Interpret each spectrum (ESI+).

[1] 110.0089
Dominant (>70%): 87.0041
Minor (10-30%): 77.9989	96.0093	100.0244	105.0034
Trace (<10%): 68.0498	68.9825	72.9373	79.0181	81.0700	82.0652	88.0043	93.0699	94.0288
Reads as magnesium adduct ion (MgC3H4NO2+). RT = 143 s

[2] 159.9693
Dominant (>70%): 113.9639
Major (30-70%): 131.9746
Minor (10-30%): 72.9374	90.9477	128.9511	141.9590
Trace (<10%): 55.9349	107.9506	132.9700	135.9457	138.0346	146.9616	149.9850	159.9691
Reads as inorganic or metal-containing ion. RT = 138 s

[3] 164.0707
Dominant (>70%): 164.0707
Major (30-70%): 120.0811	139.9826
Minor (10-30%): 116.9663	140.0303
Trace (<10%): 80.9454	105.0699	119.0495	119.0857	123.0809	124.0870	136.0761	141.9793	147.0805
Tentative composition C9H10NO2+. RT = 140 s

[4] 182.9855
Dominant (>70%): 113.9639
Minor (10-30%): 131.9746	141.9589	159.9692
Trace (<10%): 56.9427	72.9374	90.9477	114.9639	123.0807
Reads as inorganic or metal-containing ion. RT = 145 s

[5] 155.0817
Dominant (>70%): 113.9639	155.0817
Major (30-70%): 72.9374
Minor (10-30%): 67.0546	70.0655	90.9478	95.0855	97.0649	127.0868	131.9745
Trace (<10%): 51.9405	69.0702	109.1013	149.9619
Ion C7H11N2O2+, likely [M+H]+ of C7H10N2O2; structure open. RT = 135 s

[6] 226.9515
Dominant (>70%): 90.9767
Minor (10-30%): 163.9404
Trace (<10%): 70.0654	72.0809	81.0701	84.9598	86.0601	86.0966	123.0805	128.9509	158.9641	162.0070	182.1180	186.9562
Reads as inorganic or metal-containing ion. RT = 134 s

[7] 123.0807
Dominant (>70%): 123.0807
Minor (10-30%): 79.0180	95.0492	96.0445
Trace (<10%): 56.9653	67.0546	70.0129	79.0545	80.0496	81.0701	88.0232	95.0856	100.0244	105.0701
Ion C8H11O+, likely [M+H]+ of C8H10O; structure open. RT = 139 s.
Candidates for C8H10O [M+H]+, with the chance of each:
1-Phenylethanol, CC(O)c1ccccc1: 12%
2-Phenylethanol, OCCc1ccccc1: 5%
2-Methylbenzyl alcohol, Cc1ccccc1CO: 5%
none of these: 78%
Annotated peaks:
123.0807 C8H11O+ precursor
105.0701 C8H9+ (loss of H2O)
95.0856 C7H11+ (loss of CO)
95.0492 C6H7O+ (loss of C2H4)
81.0701 C6H9+ (loss of C2H2O)
79.0545 C6H7+ (loss of C2H4O)
79.0180 C5H3O+ (loss of C3H8)
67.0546 C5H7+ (loss of C3H4O)

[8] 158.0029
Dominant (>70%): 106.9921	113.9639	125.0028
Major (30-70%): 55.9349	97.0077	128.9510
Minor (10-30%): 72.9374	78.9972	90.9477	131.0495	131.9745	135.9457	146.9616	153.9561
Reads as iron adduct ion (FeC5H10O2+). A better scan would help confirm this. RT = 140 s
